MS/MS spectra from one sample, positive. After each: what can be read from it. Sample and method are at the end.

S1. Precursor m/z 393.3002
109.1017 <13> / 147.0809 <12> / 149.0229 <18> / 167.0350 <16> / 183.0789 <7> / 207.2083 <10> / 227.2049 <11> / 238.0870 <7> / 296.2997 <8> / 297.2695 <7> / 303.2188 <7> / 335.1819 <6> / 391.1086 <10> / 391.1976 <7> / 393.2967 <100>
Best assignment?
Best ion formula, uncertain: C24H41O4+. A better scan would help confirm this. Elutes at 499 s.

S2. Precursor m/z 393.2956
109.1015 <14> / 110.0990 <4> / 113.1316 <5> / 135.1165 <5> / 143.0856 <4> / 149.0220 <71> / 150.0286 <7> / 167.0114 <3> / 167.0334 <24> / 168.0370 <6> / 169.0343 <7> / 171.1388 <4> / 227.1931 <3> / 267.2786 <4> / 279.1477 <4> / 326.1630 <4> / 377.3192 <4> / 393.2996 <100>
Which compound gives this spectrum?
Small ions: 150.0286 C6H4N3O2+, 135.1165 C10H15+, 113.1316 C8H17+, 109.1015 C8H13+. Elutes at 500 s.

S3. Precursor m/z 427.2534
109.1012 <100> "C8H13+" / 110.1022 <6> / 117.0872 <4> / 127.1117 <14> "C8H15O+" / 128.1178 <6> / 165.1268 <6> "C11H17O+" / 166.0842 <6> / 180.9794 <6> / 184.1301 <6> / 187.1198 <8> / 194.9980 <5> / 198.0088 <9> / 210.9729 <5> / 213.0067 <5> / 228.9957 <9> / 247.0643 <6> "C6H15O10+ loss of C13H24" / 257.1284 <5> / 265.0696 <8> / 279.0966 <5> / 285.1740 <6> / 314.1806 <4> / 331.0752 <5> / 349.1559 <4> / 393.3725 <23> / 394.3689 <6> / 411.3772 <12> / 425.3900 <4> / 427.2532 <21> "C19H39O10+ precursor"
What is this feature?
Best ion formula, uncertain: C19H39O10+. Elutes at 500 s.
Ranked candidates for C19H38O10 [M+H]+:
CCC(CC(O)CC(C)OC(C)=O)OC(CO)COC(CO)COC(CO)CO 14%
CCC(CC(O)CC(C)OC(C)=O)OCC(CO)OCC(O)COCC(O)CO 10%
not listed 76%

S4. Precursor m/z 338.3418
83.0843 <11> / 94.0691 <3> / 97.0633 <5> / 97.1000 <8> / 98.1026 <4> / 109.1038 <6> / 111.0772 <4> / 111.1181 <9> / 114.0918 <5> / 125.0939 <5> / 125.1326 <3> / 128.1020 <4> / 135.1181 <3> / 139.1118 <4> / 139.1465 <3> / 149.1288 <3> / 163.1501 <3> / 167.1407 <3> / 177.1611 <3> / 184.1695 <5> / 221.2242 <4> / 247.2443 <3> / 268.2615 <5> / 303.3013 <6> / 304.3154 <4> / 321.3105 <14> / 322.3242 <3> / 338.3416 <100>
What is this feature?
Ion formula C22H44NO+; adduct and structure open. A better scan would help confirm this. Elutes at 501 s.

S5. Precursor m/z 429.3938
109.1002 <100> "C8H13+" / 110.1035 <7> / 127.1106 <12> "C8H15O+" / 393.3738 <14> / 394.3733 <4> / 411.3863 <3> / 427.3056 <2>
Best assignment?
Ion formula C26H53O4+; adduct and structure open. A better scan would help confirm this. Elutes at 501 s.

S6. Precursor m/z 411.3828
81.0738 <4> / 83.0851 <3> / 85.1003 <2> / 95.0867 <2> / 97.1064 <3> / 109.1001 <100> "C8H13+" / 110.1037 <13> / 111.1172 <2> / 123.1175 <2> / 127.0855 <3> / 127.1106 <25> "C8H15O+" / 128.1161 <4> / 151.0768 <3> / 267.2693 <10> / 351.1891 <2> / 393.3772 <6> / 394.3885 <3> / 411.3789 <4> "C26H51O3+ precursor"
Best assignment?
Likely formula C26H50O3 ([M+H]+, ion C26H51O3+). A better scan would help confirm this. Elutes at 502 s.
Ranked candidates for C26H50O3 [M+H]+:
4-(oxolan-2-yl)butan-2-yl octadecanoate, CCCCCCCCCCCCCCCCCC(=O)OC(C)CCC1CCCO1 13%
octyl (Z,12R)-12-hydroxyoctadec-9-enoate, CCCCCCCCOC(=O)CCCCCCCC=CCC(O)CCCCCC 3%
not listed 84%

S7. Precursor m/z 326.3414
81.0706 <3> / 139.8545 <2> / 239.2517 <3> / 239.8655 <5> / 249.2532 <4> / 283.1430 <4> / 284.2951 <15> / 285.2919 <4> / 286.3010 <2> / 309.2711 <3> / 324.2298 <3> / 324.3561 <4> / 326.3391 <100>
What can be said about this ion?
Best ion formula, uncertain: C21H44NO+. A better scan would help confirm this. Elutes at 505 s.

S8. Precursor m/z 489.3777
87.0441 <12> "C4H7O2+" / 134.0851 <6> / 227.2017 <6> / 241.2532 <8> / 289.0781 <5> / 311.2928 <100> "C20H39O2+ loss of C7H14O5" / 312.2965 <17> / 325.3070 <4> / 332.3408 <4> / 337.2710 <4> / 339.3300 <7> / 423.7968 <6> / 470.3395 <4> / 487.2953 <4> / 487.3652 <15>
Annotation?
Best ion formula, uncertain: C27H53O7+. A better scan would help confirm this. Elutes at 506 s.

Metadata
Source: Homo sapiens
MS platform: maXis impact HD
Material: stool (fecal swab)
Method: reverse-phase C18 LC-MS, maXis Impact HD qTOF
Extract: 90% ethanol-water
Title: American Gut Phase 1 - Metabolomics
Accession: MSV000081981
